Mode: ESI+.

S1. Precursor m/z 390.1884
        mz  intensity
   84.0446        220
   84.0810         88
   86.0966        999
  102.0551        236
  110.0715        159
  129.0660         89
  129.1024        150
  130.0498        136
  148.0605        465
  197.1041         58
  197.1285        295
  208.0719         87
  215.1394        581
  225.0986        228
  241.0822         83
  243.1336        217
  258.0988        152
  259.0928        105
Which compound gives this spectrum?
Tentatively Leu-Glu-Glu, CC(C)CC(N)C(=O)NC(CCC(=O)O)C(=O)NC(CCC(=O)O)C(=O)O or a related isomer (C16H27N3O8, [M+H]+). Class: Polypeptides. Estimated probability 0.52. RT 30 s.
Peaks: m/z 259.0928 C10H15N2O6+; m/z 243.1336 C11H19N2O4+; m/z 241.0822 C10H13N2O5+; m/z 215.1394 C10H19N2O3+; m/z 208.0719 C9H10N3O3+; m/z 197.1285 C10H17N2O2+; m/z 148.0605 C5H10NO4+; m/z 130.0498 C5H8NO3+; m/z 129.1024 C6H13N2O+; m/z 129.0660 C5H9N2O2+; m/z 110.0715 C5H8N3+; m/z 102.0551 C4H8NO2+; m/z 86.0966 C5H12N+; m/z 84.0810 C5H10N+; m/z 84.0446 C4H6NO+
Possible structures for C16H27N3O8 [M+H]+ (probability): Leu-Glu-Glu, CC(C)CC(N)C(=O)NC(CCC(=O)O)C(=O)NC(CCC(=O)O)C(=O)O: 0.40; Ile-Glu-Glu, CCC(C)C(N)C(=O)NC(CCC(=O)O)C(=O)NC(CCC(=O)O)C(=O)O: 0.06; other: 0.54

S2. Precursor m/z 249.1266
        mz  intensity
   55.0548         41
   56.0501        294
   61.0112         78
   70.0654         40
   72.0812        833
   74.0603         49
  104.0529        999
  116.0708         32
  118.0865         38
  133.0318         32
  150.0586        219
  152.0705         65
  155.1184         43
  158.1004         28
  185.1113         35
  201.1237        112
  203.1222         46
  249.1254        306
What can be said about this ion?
[M+H]+ of C10H20N2O3S; probably CSCCC(NC(=O)C(N)C(C)C)C(=O)O or a near isomer. Estimated probability 0.74. RT 33 s.
Peaks: m/z 249.1254 C10H21N2O3S+ precursor; m/z 203.1222 C9H19N2OS+ loss of CH2O2; m/z 201.1237 C9H17N2O3+ loss of CH4S; m/z 155.1184 C8H15N2O+ loss of C2H6O2S; m/z 152.0705 C8H10NO2+ loss of C2H11NOS; m/z 150.0586 C5H12NO2S+ loss of C5H9NO; m/z 104.0529 C4H10NS+; m/z 74.0603 C3H8NO+; m/z 72.0812 C4H10N+; m/z 61.0112 C2H5S+; m/z 56.0501 C3H6N+; m/z 55.0548 C4H7+
Possible structures for C10H20N2O3S [M+H]+ (probability): CSCCC(NC(=O)C(N)C(C)C)C(=O)O: 0.74; other: 0.26

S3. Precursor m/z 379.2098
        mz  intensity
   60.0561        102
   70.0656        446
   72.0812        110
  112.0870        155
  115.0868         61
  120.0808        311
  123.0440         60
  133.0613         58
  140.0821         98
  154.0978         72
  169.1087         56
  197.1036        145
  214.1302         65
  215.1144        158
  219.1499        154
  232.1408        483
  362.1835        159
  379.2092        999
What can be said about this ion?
Tentatively Gly-Arg-Phe, NCC(=O)NC(CCCN=C(N)N)C(=O)NC(Cc1ccccc1)C(=O)O or a related isomer (C17H26N6O4, [M+H]+). Estimated probability 0.52. RT 35 s.
Peaks: m/z 379.2092 C17H27N6O4+ precursor; m/z 362.1835 C17H24N5O4+ loss of NH3; m/z 232.1408 C8H18N5O3+; m/z 219.1499 C13H19N2O+; m/z 215.1144 C8H15N4O3+; m/z 214.1302 C8H16N5O2+; m/z 197.1036 C8H13N4O2+; m/z 169.1087 C7H13N4O+; m/z 154.0978 C7H12N3O+; m/z 140.0821 C6H10N3O+; m/z 133.0613 C4H9N2O3+; m/z 123.0440 C7H7O2+; m/z 120.0808 C8H10N+; m/z 115.0868 C5H11N2O+; m/z 112.0870 C5H10N3+; m/z 72.0812 C4H10N+; m/z 70.0656 C4H8N+
Possible structures for C17H26N6O4 [M+H]+ (probability): Gly-Arg-Phe, NCC(=O)NC(CCCN=C(N)N)C(=O)NC(Cc1ccccc1)C(=O)O: 0.39; other: 0.61

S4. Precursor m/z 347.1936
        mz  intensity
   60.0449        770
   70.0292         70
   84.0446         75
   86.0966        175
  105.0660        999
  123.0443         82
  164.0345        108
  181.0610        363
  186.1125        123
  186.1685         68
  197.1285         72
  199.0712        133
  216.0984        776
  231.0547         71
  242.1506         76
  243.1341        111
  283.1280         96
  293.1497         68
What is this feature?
Tentatively Ser-Gln-Ile, CCC(C)C(NC(=O)C(CCC(N)=O)NC(=O)C(N)CO)C(=O)O or a related isomer (C14H26N4O6, [M+H]+). Class: Carboxylic acids and derivatives. Estimated probability 0.52. RT 36 s.
Peaks: m/z 243.1341 C11H19N2O4+; m/z 242.1506 C11H20N3O3+; m/z 216.0984 C8H14N3O4+; m/z 199.0712 C8H11N2O4+; m/z 197.1285 C10H17N2O2+; m/z 186.1125 C9H16NO3+; m/z 181.0610 C8H9N2O3+; m/z 164.0345 C8H6NO3+; m/z 123.0443 C7H7O2+; m/z 105.0660 C3H9N2O2+; m/z 86.0966 C5H12N+; m/z 84.0446 C4H6NO+; m/z 70.0292 C3H4NO+; m/z 60.0449 C2H6NO+
Possible structures for C14H26N4O6 [M+H]+ (probability): Ser-Gln-Ile, CCC(C)C(NC(=O)C(CCC(N)=O)NC(=O)C(N)CO)C(=O)O: 0.13; Ser-Gln-Leu, CC(C)CC(NC(=O)C(CCC(N)=O)NC(=O)C(N)CO)C(=O)O: 0.10; other: 0.77

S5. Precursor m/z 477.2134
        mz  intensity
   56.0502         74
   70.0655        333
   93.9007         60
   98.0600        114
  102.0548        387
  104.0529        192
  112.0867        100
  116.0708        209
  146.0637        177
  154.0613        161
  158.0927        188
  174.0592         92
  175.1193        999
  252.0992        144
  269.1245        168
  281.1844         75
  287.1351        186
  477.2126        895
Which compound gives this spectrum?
Ion C18H33N6O7S+, likely [M+H]+ of C18H32N6O7S; structure open. Class: Polypeptides. Estimated probability 0.90. RT 38 s.
Peaks: m/z 477.2126 C18H33N6O7S+ precursor; m/z 287.1351 C11H19N4O5+; m/z 269.1245 C11H17N4O4+; m/z 175.1193 C6H15N4O2+; m/z 174.0592 C7H12NO2S+; m/z 158.0927 C6H12N3O2+; m/z 154.0613 C6H8N3O2+; m/z 146.0637 C6H12NOS+; m/z 116.0708 C5H10NO2+; m/z 112.0867 C5H10N3+; m/z 104.0529 C4H10NS+; m/z 102.0548 C4H8NO2+; m/z 98.0600 C5H8NO+; m/z 70.0655 C4H8N+; m/z 56.0502 C3H6N+
Possible structures for C18H32N6O7S [M+H]+ (probability): CSCCC(NC(C)=O)C(=O)NC(CCC(=O)O)C(=O)NC(CCCNC(=N)N)C(=O)O (in silico): 0.11; other: 0.89

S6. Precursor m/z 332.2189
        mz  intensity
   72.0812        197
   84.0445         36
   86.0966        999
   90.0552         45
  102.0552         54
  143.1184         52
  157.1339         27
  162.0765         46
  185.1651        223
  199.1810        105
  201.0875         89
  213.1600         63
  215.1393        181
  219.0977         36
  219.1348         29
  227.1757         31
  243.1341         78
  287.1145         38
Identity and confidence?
Ion C15H30N3O5+, likely [M+H]+ of C15H29N3O5; structure open. Estimated probability 0.97. RT 38 s.
Peaks: m/z 243.1341 C11H19N2O4+ loss of C4H11NO; m/z 215.1393 C10H19N2O3+; m/z 213.1600 C11H21N2O2+; m/z 201.0875 C8H13N2O4+; m/z 199.1810 C11H23N2O+; m/z 185.1651 C10H21N2O+; m/z 162.0765 C6H12NO4+; m/z 143.1184 C7H15N2O+; m/z 102.0552 C4H8NO2+; m/z 90.0552 C3H8NO2+; m/z 86.0966 C5H12N+; m/z 72.0812 C4H10N+
Possible structures for C15H29N3O5 [M+H]+ (probability): Ile-Ile-Ser, CCC(C)C(N)C(=O)NC(C(=O)NC(CO)C(=O)O)C(C)CC: 0.09; Ile-Leu-Ser, CCC(C)C(N)C(=O)NC(CC(C)C)C(=O)NC(CO)C(=O)O: 0.08; Leu-Ile-Ser, CCC(C)C(NC(=O)C(N)CC(C)C)C(=O)NC(CO)C(=O)O: 0.07; Leu-Leu-Ser, CC(C)CC(N)C(=O)NC(CC(C)C)C(=O)NC(CO)C(=O)O: 0.05; other: 0.71

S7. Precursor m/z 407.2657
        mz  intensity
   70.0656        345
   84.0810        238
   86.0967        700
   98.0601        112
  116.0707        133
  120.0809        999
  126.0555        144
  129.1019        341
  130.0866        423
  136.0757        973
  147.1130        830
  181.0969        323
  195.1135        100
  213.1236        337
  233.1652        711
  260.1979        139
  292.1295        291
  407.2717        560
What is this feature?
Formula candidates: C21H35N4O4+ (97% of fragment height). The first would be C21H34N4O4 as [M+H]+. Assuming C21H35N4O4+: peaks explained: 292.1295 C14H18N3O4+, 260.1979 C12H26N3O3+, 233.1652 C14H21N2O+, 213.1236 C10H17N2O3+, 195.1135 C10H15N2O2+, 181.0969 C9H13N2O2+, 147.1130 C6H15N2O2+, 136.0757 C8H10NO+, 130.0866 C6H12NO2+, 129.1019 C6H13N2O+, 126.0555 C6H8NO2+, 120.0809 C8H10N+, 116.0707 C5H10NO2+, 98.0601 C5H8NO+, 86.0967 C5H12N+, 84.0810 C5H10N+, 70.0656 C4H8N+. RT 42 s.

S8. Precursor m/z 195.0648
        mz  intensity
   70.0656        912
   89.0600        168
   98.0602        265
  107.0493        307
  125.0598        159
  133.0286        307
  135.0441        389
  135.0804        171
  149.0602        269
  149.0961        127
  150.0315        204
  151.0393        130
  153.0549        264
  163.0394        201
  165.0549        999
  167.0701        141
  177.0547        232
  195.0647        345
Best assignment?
Losses from the precursor: CH2O to 165.0549, C2H2O to 153.0549, CH2O2 to 149.0602, C2H4O2 to 135.0441. Small ions: 153.0549 C8H9O3+, 135.0804 C9H11O+, 125.0598 C7H9O2+, 107.0493 C7H7O+, 89.0600 C4H9O2+. Possible markers: 89.0600 (polyethylene glycol unit). RT 45 s.

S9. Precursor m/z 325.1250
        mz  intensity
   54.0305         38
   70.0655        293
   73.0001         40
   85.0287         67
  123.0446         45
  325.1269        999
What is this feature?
Small ions: 123.0446 C7H7O2+, 85.0287 C4H5O2+, 70.0655 C4H8N+. Possible markers: 70.0655 (proline immonium). Formula candidates: C12H25N2O4S2+ (72% of fragment height). RT 48 s.

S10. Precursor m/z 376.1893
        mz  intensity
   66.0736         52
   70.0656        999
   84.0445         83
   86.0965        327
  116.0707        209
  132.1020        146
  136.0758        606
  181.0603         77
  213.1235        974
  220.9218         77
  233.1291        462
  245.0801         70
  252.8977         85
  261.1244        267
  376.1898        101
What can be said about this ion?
Small ions: 136.0758 C8H10NO+, 132.1020 C6H14NO2+, 116.0707 C5H10NO2+, 86.0965 C5H12N+, 84.0445 C4H6NO+, 70.0656 C4H8N+. Possible markers: 136.0758 (tyrosine immonium), 86.0965 (leucine or isoleucine immonium), 70.0656 (proline immonium). RT 58 s.

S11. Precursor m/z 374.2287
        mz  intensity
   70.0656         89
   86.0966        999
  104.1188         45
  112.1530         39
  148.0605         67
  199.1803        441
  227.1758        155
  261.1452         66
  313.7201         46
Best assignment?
Tentatively Ile-Ile-Glu, CCC(C)C(N)C(=O)NC(C(=O)NC(CCC(=O)O)C(=O)O)C(C)CC or a related isomer (C17H31N3O6, [M+H]+). Estimated probability 0.51. RT 77 s.
Peaks: m/z 261.1452 C11H21N2O5+; m/z 227.1758 C12H23N2O2+; m/z 199.1803 C11H23N2O+; m/z 148.0605 C5H10NO4+; m/z 104.1188 C4H14N3+; m/z 86.0966 C5H12N+; m/z 70.0656 C4H8N+
Possible structures for C17H31N3O6 [M+H]+ (probability): Ile-Ile-Glu, CCC(C)C(N)C(=O)NC(C(=O)NC(CCC(=O)O)C(=O)O)C(C)CC: 0.16; Leu-Leu-Glu, CC(C)CC(N)C(=O)NC(CC(C)C)C(=O)NC(CCC(=O)O)C(=O)O: 0.10; Ile-Leu-Glu, CCC(C)C(N)C(=O)NC(CC(C)C)C(=O)NC(CCC(=O)O)C(=O)O: 0.07; Leu-Ile-Glu, CCC(C)C(NC(=O)C(N)CC(C)C)C(=O)NC(CCC(=O)O)C(=O)O: 0.05; other: 0.62

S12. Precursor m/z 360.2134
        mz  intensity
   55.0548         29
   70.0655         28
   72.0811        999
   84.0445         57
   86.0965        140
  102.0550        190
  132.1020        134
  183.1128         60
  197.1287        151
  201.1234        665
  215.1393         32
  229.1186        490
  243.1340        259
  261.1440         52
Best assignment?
Ion C16H30N3O6+, likely [M+H]+ of C16H29N3O6; structure open. Estimated probability 0.96. RT 137 s.
Peaks: m/z 261.1440 C11H21N2O5+ loss of C5H9NO; m/z 243.1340 C11H19N2O4+; m/z 229.1186 C10H17N2O4+; m/z 201.1234 C9H17N2O3+; m/z 197.1287 C10H17N2O2+; m/z 183.1128 C9H15N2O2+; m/z 132.1020 C6H14NO2+; m/z 102.0550 C4H8NO2+; m/z 86.0965 C5H12N+; m/z 84.0445 C4H6NO+; m/z 72.0811 C4H10N+
Possible structures for C16H29N3O6 [M+H]+ (probability): Val-Glu-Ile, CCC(C)C(NC(=O)C(CCC(=O)O)NC(=O)C(N)C(C)C)C(=O)O: 0.07; Glu-Val-Ile, CCC(C)C(NC(=O)C(NC(=O)C(N)CCC(=O)O)C(C)C)C(=O)O: 0.03; other: 0.90

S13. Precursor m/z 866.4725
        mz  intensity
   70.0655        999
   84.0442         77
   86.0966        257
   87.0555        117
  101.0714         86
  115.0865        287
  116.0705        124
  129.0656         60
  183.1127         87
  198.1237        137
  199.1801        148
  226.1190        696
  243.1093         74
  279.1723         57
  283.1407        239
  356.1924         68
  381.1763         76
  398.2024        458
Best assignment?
Small ions: 129.0656 C5H9N2O2+, 116.0705 C5H10NO2+, 115.0865 C5H11N2O+, 101.0714 C4H9N2O+, 87.0555 C3H7N2O+, 86.0966 C5H12N+, 84.0442 C4H6NO+, 70.0655 C4H8N+. Possible markers: 86.0966 (leucine or isoleucine immonium), 70.0655 (proline immonium). RT 140 s.

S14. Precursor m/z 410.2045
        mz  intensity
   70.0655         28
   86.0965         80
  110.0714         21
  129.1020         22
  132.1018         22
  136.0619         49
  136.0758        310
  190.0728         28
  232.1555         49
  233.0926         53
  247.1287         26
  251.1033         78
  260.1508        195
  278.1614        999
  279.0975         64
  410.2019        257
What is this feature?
Ion formula probably C18H28N5O6+. Estimated probability 0.67. RT 143 s.
Peaks: m/z 410.2019 C18H28N5O6+ precursor; m/z 279.0975 C13H15N2O5+; m/z 278.1614 C13H20N5O2+; m/z 260.1508 C13H18N5O+; m/z 251.1033 C12H15N2O4+; m/z 233.0926 C12H13N2O3+; m/z 136.0758 C8H10NO+; m/z 136.0619 C5H6N5+; m/z 86.0965 C5H12N+

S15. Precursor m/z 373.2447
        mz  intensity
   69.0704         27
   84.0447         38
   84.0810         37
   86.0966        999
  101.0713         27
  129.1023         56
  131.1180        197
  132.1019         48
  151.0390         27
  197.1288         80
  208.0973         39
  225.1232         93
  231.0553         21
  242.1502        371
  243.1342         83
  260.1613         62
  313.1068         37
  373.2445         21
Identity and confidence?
Tentatively Gln-Leu-Ile, CCC(C)C(NC(=O)C(CC(C)C)NC(=O)C(N)CCC(N)=O)C(=O)O or a related isomer (C17H32N4O5, [M+H]+). Estimated probability 0.51. RT 153 s.
Peaks: m/z 373.2445 C17H33N4O5+ precursor; m/z 260.1613 C11H22N3O4+; m/z 243.1342 C11H19N2O4+; m/z 242.1502 C11H20N3O3+; m/z 225.1232 C11H17N2O3+; m/z 197.1288 C10H17N2O2+; m/z 132.1019 C6H14NO2+; m/z 131.1180 C6H15N2O+; m/z 129.1023 C6H13N2O+; m/z 86.0966 C5H12N+

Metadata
Sample origin: Homo sapiens
Acquired on: Q Exactive
Preparation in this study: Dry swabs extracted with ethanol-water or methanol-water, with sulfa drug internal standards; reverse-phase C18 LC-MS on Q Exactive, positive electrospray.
Material: saliva swab
Treatment: bacteriophage therapy with antibiotics
Clinical group: Staphylococcus aureus device infection
Method: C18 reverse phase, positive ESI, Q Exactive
Extract: methanol-water (4:1)
Time: day 32
Data set: Bacteriophage
Keywords: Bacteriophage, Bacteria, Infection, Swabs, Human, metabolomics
